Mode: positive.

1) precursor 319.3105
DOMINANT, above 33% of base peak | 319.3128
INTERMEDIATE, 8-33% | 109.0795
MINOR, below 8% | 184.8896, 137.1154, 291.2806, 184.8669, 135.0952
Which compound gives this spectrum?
Best ion formula, uncertain: C21H39N2+. This scan alone may not settle the call. Retention 8.8 min.

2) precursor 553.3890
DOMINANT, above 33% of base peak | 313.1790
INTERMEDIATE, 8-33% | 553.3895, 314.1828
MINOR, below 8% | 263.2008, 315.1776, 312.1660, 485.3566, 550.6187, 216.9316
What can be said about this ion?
Likely formula C30H58O5S ([M+Na]+, ion C30H58NaO5S+). Retention 8.9 min.
Structure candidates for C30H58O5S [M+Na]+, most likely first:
- Didodecyl 3,3'-sulphinylbispropionate, CCCCCCCCCCCCOC(=O)CC[S+]([O-])CCC(=O)OCCCCCCCCCCCC 0.37
- not listed 0.63
Peaks:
- m/z 263.2008 C17H27O2+
- m/z 313.1790 C15H30NaO3S+
- m/z 553.3895 precursor

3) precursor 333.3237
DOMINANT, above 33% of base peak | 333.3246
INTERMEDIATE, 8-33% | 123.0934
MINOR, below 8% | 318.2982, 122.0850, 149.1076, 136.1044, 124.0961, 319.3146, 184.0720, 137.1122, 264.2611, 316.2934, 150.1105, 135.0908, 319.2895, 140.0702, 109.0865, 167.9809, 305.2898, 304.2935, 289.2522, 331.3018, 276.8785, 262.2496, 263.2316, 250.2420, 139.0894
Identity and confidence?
Composition C22H41N2+; not identified further. This scan alone may not settle the call. Retention 8.9 min.

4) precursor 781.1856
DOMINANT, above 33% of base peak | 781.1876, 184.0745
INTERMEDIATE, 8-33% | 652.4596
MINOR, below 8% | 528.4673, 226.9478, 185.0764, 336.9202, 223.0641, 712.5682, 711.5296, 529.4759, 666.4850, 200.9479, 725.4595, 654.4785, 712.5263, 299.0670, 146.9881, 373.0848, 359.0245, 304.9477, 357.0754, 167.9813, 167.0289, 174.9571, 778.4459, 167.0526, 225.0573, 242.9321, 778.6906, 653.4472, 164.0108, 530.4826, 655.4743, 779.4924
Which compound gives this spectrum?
Likely siloxane background ion. This scan alone may not settle the call. Retention 9.0 min.

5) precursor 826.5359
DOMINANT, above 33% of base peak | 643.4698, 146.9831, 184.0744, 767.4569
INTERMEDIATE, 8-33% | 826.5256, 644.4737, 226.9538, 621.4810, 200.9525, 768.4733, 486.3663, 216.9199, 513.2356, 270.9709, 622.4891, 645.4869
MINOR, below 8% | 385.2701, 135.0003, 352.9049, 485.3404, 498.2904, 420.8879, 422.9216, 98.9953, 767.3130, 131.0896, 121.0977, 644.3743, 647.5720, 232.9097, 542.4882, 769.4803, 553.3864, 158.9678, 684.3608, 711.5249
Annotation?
Probably PC 40:10, C48H76NO8P, as [M+H]+. Retention 9.0 min.
Peaks:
- m/z 146.9831 C4H4O4P+
- m/z 158.9678 CH4O7P+
- m/z 385.2701 C18H42O6P+
- m/z 486.3663 C27H53NO4P+
- m/z 644.3743 C36H55NO7P+
- m/z 684.3608 C38H55NO8P+
- m/z 768.4733 C45H69O8P+•
- m/z 769.4803 C45H70O8P+

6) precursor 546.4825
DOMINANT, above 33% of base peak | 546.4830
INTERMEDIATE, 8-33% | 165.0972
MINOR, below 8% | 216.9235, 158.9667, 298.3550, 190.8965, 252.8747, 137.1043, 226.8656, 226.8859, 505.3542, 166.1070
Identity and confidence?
Best ion formula, uncertain: C33H65NNaO3+. This scan alone may not settle the call. Retention 9.1 min.

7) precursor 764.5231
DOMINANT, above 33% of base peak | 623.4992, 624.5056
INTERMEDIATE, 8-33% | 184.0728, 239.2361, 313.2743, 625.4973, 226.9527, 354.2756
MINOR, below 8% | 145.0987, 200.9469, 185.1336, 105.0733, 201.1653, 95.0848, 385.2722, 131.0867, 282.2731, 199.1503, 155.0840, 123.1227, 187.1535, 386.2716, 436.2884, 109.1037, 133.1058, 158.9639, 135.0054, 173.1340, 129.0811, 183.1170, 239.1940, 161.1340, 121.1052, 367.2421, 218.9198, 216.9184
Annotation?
Composition C43H75NO8P+; not identified further. Retention 9.1 min.

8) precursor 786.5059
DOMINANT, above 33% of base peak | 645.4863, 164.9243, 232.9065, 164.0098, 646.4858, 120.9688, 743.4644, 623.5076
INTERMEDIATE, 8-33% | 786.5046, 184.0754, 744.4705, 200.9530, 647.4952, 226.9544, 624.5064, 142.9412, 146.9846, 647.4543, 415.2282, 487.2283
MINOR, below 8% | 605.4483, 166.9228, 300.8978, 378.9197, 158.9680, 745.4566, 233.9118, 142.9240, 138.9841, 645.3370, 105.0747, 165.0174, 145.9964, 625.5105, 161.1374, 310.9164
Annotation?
Best ion formula, uncertain: C43H74NNaO8P+. Another ion of the same compound would help confirm this. Retention 9.1 min.
Peaks:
- m/z 120.9688 C2H2O4P+
- m/z 145.9964 C2H6NNaO3P+
- m/z 146.9846 C4H4O4P+
- m/z 165.0174 C8H5O4+
- m/z 184.0754 C12H10NO+
- m/z 646.4858 C42H64NO4+
- m/z 743.4644 C41H69NaO8P+
- m/z 786.5046 precursor

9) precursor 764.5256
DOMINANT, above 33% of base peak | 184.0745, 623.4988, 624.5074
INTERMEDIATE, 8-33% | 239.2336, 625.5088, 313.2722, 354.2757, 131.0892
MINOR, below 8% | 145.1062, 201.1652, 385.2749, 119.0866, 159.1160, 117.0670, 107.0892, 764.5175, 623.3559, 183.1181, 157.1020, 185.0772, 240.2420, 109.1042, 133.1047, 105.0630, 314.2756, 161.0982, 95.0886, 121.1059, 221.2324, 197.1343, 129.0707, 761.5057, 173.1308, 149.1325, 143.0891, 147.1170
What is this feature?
Composition C43H75NO8P+; not identified further. Retention 9.2 min.

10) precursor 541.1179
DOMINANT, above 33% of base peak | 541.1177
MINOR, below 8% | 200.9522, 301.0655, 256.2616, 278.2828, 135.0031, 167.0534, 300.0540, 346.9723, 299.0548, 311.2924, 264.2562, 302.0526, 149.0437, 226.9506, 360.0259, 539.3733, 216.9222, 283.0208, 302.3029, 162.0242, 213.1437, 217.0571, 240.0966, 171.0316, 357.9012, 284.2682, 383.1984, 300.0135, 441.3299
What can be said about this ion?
Likely siloxane background ion. This scan alone may not settle the call. Retention 9.3 min.

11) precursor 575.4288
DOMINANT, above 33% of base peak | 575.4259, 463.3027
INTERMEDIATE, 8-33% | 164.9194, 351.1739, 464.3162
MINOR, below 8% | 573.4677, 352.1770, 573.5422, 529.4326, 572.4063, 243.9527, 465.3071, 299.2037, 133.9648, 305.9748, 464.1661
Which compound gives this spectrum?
Best ion formula, uncertain: C33H60NaO6+. This scan alone may not settle the call. Retention 9.3 min.

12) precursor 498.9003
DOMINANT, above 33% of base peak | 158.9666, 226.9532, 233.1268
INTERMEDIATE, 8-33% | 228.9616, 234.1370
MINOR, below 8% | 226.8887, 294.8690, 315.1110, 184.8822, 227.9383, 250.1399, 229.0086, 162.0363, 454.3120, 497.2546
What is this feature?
Likely inorganic or metal-containing ion. Retention 9.4 min.

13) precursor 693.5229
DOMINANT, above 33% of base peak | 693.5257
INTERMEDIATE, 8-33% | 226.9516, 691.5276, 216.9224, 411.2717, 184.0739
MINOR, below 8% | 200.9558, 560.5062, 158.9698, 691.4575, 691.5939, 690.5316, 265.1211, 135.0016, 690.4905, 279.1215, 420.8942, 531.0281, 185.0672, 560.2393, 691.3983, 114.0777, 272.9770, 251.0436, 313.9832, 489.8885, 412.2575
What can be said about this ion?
Likely inorganic or metal-containing ion. This scan alone may not settle the call. Retention 9.4 min.

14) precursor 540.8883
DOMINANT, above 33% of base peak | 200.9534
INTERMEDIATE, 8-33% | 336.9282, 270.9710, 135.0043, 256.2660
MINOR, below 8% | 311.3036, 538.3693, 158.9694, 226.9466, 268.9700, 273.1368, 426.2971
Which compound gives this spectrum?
Likely inorganic or metal-containing ion. Retention 9.6 min.

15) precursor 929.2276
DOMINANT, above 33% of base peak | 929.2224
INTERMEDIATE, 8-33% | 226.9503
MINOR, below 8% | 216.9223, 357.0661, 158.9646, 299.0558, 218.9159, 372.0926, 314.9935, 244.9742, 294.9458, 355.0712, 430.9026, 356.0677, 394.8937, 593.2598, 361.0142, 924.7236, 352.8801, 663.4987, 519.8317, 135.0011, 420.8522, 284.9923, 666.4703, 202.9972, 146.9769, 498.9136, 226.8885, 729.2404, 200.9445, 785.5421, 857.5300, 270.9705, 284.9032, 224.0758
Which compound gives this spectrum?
Likely siloxane background ion. This scan alone may not settle the call. Retention 9.7 min.

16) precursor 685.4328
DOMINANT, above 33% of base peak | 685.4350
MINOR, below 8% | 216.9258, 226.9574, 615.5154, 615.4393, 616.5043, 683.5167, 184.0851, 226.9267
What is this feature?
Composition C42H63NaO4P+; not identified further. Another ion of the same compound would help confirm this. Retention 9.8 min.

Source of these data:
Source given for the study: animalia
MS platform: maXis
Preparation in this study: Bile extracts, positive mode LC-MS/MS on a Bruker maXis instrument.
Material: bile
Method: positive mode LC-MS/MS, maXis
Project: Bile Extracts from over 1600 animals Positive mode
